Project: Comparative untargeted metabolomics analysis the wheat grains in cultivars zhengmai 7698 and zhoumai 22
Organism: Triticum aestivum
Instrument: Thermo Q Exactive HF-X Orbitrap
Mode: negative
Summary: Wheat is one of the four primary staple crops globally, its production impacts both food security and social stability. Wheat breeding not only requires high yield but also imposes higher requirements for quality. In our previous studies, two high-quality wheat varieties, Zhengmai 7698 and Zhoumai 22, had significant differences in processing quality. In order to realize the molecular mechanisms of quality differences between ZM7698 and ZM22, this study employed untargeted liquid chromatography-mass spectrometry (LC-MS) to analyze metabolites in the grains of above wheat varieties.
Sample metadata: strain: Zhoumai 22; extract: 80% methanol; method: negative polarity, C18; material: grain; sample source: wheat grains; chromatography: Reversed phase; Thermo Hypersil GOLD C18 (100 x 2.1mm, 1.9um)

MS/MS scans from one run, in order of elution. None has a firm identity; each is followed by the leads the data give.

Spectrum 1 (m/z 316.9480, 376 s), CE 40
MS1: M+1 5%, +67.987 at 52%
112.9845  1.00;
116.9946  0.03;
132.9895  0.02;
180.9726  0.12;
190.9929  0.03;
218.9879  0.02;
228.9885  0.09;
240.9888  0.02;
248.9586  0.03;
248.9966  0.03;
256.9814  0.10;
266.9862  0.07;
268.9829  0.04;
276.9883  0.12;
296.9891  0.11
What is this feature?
Reads as salt cluster ion (C5HO6F6Na2-).

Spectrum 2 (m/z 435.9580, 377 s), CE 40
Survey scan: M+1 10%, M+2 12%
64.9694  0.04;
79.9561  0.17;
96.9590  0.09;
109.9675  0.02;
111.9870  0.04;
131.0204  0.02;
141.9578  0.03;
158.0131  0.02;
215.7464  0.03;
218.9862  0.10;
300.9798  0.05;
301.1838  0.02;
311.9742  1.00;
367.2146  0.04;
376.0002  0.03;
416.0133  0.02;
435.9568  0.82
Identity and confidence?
Reads as inorganic or metal-containing ion.

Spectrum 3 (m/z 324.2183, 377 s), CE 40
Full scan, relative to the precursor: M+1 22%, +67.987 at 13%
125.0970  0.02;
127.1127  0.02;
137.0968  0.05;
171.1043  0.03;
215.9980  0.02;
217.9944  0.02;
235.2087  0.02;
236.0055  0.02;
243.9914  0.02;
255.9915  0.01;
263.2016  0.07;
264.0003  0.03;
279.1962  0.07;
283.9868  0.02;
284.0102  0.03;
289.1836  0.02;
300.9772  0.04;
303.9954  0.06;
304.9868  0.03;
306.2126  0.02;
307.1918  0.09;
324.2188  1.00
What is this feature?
Mass differences fit CH3NO to 279.1962.

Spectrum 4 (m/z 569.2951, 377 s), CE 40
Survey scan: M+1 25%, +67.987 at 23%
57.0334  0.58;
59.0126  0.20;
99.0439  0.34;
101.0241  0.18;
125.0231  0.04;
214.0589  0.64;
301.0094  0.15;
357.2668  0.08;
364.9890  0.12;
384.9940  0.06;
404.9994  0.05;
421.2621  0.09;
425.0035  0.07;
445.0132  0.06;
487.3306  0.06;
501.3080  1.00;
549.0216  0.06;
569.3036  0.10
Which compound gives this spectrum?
Best ion formula, uncertain: C27H46NaO11-. Another ion of the same compound would help confirm this.
Peaks: m/z 125.0231 C6H5O3- | m/z 101.0241 C4H5O3- | m/z 99.0439 C5H7O2- | m/z 59.0126 C2H3O2- | m/z 57.0334 C3H5O-

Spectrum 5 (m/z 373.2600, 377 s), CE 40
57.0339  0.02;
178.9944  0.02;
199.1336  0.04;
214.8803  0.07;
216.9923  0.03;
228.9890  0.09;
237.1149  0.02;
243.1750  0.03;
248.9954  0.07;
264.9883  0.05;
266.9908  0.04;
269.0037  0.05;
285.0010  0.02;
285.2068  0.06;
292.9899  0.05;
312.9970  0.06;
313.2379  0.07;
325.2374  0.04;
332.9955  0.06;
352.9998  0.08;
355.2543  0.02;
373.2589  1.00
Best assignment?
Best ion formula, uncertain: C20H37O6-. A better scan would help confirm this. The spectrum may be mixed.

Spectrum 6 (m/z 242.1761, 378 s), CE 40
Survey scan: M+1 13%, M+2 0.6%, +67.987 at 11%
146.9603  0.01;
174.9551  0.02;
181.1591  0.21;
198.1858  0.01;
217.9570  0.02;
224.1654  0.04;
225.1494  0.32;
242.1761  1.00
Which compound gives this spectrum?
C13H24NO3-; most likely C13H25NO3 as [M-H]-. No structure assigned.

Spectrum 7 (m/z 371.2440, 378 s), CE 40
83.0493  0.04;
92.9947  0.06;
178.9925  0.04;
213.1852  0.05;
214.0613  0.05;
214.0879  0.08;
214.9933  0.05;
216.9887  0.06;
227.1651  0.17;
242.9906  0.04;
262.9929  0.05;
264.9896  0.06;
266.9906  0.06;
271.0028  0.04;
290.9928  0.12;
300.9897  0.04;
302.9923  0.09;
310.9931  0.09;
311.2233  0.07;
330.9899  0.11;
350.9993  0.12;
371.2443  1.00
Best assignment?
Unassigned. The spectrum may be mixed.

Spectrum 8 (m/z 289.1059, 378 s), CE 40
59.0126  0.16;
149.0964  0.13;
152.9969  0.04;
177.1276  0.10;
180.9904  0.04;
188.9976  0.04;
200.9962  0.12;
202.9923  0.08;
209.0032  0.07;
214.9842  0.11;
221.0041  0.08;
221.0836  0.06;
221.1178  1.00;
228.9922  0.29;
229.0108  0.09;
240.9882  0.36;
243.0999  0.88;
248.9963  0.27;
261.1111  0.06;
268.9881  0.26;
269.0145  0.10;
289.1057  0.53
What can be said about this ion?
Mass differences fit CH2O2 to 243.0999. The spectrum may be mixed.

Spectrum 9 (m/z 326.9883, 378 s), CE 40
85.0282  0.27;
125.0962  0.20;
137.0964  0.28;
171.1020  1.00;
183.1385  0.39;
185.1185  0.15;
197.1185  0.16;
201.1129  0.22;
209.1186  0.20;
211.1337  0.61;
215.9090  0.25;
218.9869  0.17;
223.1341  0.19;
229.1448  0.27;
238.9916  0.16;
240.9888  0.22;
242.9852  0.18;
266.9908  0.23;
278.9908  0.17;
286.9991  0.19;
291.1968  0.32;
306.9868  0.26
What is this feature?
No annotation. The spectrum may be mixed.

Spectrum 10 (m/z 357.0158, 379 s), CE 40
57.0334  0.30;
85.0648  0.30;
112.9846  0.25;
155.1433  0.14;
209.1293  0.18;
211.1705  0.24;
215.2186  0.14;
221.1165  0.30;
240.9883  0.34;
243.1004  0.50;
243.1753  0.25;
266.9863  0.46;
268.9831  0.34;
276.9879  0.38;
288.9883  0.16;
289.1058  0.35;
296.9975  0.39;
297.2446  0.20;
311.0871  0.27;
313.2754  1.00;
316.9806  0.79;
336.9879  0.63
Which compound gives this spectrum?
No confident match or formula. The spectrum may be mixed.

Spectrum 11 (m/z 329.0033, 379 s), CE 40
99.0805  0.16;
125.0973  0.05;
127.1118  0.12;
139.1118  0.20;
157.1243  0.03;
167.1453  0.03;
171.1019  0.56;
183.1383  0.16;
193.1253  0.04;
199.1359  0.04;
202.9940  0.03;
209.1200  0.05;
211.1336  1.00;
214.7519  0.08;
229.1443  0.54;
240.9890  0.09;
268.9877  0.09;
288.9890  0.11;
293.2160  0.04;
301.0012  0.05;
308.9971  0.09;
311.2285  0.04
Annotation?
Unknown. The spectrum may be mixed.

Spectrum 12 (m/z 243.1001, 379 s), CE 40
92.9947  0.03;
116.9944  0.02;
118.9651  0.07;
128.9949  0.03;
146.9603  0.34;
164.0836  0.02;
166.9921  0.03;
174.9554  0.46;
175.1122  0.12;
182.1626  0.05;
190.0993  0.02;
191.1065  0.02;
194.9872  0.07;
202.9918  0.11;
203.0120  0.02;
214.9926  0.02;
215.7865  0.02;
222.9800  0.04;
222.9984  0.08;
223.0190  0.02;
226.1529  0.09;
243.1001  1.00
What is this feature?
Best ion formula, uncertain: C13H16NaO3-. Another ion of the same compound would help confirm this. The spectrum may be mixed.

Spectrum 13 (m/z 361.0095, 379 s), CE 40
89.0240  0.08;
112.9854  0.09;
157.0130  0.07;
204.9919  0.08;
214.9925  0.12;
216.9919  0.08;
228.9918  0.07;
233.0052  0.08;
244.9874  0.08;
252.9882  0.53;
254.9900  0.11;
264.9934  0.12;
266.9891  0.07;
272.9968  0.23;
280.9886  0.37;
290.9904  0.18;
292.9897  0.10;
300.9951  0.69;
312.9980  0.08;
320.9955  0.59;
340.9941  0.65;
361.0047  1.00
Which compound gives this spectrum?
Reads as metal adduct ion. The spectrum may be mixed.

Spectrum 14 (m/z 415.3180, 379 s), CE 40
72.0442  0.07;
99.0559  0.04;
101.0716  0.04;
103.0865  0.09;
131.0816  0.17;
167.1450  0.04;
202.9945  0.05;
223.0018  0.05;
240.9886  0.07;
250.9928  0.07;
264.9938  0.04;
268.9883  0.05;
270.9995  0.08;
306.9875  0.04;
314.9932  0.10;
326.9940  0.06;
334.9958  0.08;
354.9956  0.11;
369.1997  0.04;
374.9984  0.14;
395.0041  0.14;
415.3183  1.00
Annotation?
Unassigned. The spectrum may be mixed.

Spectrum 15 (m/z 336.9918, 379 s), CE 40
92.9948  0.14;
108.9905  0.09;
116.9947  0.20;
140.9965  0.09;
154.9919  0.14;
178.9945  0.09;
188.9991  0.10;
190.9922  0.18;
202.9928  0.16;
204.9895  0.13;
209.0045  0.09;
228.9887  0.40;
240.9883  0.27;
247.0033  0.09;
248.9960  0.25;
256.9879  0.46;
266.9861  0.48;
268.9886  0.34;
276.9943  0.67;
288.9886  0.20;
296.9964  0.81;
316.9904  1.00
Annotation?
Reads as metal adduct ion. The spectrum may be mixed.

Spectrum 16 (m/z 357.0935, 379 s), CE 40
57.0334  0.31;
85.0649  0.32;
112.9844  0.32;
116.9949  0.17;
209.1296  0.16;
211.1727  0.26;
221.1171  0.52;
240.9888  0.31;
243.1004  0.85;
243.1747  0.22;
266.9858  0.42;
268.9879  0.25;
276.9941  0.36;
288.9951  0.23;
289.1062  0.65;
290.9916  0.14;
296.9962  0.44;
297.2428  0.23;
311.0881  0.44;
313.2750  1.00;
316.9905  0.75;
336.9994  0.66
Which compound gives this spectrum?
Unassigned. The spectrum may be mixed.

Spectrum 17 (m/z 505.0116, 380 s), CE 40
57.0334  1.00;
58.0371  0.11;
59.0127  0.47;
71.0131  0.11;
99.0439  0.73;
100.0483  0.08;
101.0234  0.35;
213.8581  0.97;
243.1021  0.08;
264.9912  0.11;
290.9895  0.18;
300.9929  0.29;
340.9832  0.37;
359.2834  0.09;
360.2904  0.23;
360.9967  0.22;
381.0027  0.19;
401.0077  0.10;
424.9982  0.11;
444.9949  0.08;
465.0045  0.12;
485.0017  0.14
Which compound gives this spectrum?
Unknown. The spectrum may be mixed.

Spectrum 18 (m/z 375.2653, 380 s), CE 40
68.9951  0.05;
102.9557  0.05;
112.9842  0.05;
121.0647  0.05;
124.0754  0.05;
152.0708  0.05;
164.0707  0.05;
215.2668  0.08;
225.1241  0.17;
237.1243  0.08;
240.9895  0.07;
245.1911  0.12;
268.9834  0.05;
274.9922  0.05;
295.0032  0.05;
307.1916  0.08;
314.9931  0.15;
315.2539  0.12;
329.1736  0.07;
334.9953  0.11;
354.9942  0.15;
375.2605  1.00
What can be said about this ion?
Unassigned. The spectrum may be mixed.

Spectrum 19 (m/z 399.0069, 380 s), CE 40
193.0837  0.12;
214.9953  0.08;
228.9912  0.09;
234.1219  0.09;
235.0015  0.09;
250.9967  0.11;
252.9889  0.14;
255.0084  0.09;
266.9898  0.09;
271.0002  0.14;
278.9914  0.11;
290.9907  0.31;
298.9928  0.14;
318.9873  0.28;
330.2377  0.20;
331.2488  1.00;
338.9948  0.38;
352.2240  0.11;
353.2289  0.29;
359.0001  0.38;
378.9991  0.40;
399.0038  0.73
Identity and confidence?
Mass differences fit HF to 378.9991. The spectrum may be mixed.

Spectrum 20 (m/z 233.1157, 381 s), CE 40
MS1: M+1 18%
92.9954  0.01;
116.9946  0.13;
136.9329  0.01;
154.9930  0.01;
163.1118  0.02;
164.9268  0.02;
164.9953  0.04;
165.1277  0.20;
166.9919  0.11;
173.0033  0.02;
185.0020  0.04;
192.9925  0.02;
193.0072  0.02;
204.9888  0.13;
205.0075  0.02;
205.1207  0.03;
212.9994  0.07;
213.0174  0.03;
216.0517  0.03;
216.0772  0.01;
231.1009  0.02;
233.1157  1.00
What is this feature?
No confident match or formula.

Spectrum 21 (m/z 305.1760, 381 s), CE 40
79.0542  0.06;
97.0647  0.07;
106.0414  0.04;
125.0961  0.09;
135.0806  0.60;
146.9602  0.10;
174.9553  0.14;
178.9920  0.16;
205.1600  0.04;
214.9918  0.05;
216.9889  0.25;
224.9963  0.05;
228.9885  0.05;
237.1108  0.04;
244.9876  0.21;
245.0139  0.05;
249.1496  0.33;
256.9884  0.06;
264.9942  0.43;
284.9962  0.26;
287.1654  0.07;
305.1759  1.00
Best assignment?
Not annotated. The spectrum may be mixed.

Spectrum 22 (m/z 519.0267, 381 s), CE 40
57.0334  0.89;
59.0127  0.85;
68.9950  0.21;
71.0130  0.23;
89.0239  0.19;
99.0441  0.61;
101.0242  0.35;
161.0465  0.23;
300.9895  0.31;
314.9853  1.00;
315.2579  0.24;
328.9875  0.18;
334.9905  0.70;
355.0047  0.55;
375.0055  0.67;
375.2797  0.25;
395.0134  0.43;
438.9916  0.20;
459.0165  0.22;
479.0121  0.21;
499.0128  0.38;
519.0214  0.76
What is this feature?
Not annotated. The spectrum may be mixed.
